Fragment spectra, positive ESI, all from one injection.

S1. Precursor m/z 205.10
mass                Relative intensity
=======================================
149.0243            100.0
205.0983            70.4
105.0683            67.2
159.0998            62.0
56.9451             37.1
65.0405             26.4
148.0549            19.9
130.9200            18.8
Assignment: Reads as inorganic or metal-containing ion. This scan alone may not settle the call. Confidence 0.78. The spectrum may be mixed. Elutes at 0.2 min.

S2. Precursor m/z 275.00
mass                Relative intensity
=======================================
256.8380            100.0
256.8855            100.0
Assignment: Reads as inorganic or metal-containing ion. This scan alone may not settle the call. Confidence 0.78. Elutes at 0.3 min.

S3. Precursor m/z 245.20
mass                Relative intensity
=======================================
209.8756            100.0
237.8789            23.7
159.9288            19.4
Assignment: Reads as inorganic or metal-containing ion. This scan alone may not settle the call. Confidence 0.78. Elutes at 0.3 min.

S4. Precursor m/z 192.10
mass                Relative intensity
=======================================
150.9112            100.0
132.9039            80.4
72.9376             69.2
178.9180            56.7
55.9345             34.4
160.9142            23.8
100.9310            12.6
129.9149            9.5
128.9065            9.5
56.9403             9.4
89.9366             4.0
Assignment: Reads as inorganic or metal-containing ion. Confidence 0.80. Elutes at 0.2 min.

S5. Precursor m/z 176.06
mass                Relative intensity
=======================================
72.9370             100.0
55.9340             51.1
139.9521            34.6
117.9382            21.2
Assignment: Reads as inorganic or metal-containing ion. Confidence 0.80. Elutes at 0.2 min.

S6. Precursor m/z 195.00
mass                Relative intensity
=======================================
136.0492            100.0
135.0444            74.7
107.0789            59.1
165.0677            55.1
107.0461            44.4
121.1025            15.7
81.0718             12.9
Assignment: Reads as inorganic or metal-containing ion. This scan alone may not settle the call. Confidence 0.78. Elutes at 0.3 min.

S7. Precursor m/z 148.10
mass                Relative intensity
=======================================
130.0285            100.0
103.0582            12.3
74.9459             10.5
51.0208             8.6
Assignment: Reads as inorganic or metal-containing ion. This scan alone may not settle the call. Confidence 0.78. Elutes at 0.2 min.

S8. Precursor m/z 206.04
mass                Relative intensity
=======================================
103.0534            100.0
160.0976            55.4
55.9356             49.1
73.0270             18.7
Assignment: Reads as inorganic or metal-containing ion. This scan alone may not settle the call. Confidence 0.78. Elutes at 0.2 min.

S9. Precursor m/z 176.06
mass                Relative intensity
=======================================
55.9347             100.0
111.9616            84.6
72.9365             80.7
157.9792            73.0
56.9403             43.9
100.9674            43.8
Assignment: Reads as inorganic or metal-containing ion. Confidence 0.80. Elutes at 0.3 min.

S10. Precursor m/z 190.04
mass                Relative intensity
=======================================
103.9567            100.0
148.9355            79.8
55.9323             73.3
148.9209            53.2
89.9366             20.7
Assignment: Reads as inorganic or metal-containing ion. This scan alone may not settle the call. Confidence 0.78. Elutes at 0.3 min.

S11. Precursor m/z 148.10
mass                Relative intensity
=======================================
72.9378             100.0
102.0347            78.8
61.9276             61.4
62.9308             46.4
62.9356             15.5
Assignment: Reads as inorganic or metal-containing ion. This scan alone may not settle the call. Confidence 0.78. Elutes at 0.3 min.

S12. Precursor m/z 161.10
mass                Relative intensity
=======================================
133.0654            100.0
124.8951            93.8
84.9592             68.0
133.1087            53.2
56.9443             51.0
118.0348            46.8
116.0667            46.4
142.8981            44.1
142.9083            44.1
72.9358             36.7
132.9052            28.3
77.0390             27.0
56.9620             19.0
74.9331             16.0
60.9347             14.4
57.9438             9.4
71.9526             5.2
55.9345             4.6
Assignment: Reads as inorganic or metal-containing ion. This scan alone may not settle the call. Confidence 0.78. Elutes at 0.2 min.

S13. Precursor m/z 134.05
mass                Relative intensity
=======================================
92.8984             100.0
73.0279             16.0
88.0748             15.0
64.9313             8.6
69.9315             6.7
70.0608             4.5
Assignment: Reads as inorganic or metal-containing ion. This scan alone may not settle the call. Confidence 0.78. Elutes at 0.3 min.

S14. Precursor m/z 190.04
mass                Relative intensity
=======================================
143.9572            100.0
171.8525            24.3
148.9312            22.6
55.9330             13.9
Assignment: Reads as inorganic or metal-containing ion. This scan alone may not settle the call. Confidence 0.78. Elutes at 0.2 min.

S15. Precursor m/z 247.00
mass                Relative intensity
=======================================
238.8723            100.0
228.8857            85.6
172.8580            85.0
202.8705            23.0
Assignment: Reads as inorganic or metal-containing ion. This scan alone may not settle the call. Confidence 0.78. Elutes at 0.3 min.

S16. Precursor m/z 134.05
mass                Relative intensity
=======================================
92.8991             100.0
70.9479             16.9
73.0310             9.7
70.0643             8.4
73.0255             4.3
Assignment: Reads as inorganic or metal-containing ion. This scan alone may not settle the call. Confidence 0.78. Elutes at 0.2 min.

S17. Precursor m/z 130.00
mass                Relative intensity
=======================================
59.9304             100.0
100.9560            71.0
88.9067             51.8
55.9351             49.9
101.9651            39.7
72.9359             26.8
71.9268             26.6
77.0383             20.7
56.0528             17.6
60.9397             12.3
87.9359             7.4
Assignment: Reads as inorganic or metal-containing ion. Confidence 0.80. Elutes at 0.2 min.

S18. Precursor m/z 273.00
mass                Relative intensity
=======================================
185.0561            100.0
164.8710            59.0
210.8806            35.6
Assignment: Reads as inorganic or metal-containing ion. Confidence 0.80. Elutes at 0.3 min.

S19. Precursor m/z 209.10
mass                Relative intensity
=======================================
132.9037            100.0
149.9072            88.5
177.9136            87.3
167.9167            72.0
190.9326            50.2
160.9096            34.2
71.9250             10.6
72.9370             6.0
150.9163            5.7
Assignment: Reads as inorganic or metal-containing ion. Confidence 0.80. Elutes at 0.3 min.

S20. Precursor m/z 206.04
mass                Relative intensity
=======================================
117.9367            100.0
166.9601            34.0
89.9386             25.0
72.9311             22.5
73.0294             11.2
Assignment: Reads as inorganic or metal-containing ion. This scan alone may not settle the call. Confidence 0.78. Elutes at 0.3 min.

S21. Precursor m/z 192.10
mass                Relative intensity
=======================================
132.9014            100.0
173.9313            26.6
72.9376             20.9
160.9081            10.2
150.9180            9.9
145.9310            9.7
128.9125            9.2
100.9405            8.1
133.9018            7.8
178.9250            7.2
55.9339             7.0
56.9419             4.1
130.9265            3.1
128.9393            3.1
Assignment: Reads as inorganic or metal-containing ion. Confidence 0.80. Elutes at 0.3 min.

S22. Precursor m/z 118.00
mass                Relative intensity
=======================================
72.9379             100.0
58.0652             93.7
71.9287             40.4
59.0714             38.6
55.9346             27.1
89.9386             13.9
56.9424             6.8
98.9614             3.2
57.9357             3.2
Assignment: Reads as inorganic or metal-containing ion. Confidence 0.80. Elutes at 0.2 min.

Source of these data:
Organism or sample type: Mus musculus
Instrument: ABI Sciex 5600 TripleTOF
Study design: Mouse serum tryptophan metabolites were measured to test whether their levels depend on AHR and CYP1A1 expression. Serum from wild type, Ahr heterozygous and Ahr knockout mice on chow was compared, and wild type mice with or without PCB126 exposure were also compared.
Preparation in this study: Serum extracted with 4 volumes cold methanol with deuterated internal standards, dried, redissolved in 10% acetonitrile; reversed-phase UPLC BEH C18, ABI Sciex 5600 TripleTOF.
Sample metadata: material: serum; treatment: none (chow diet); genotype: Ahr heterozygous (Ahr+/-); chromatography: Reversed phase; ACQUITY UPLC BEH C18 (100 x 2.1mm,1.7um)
Project: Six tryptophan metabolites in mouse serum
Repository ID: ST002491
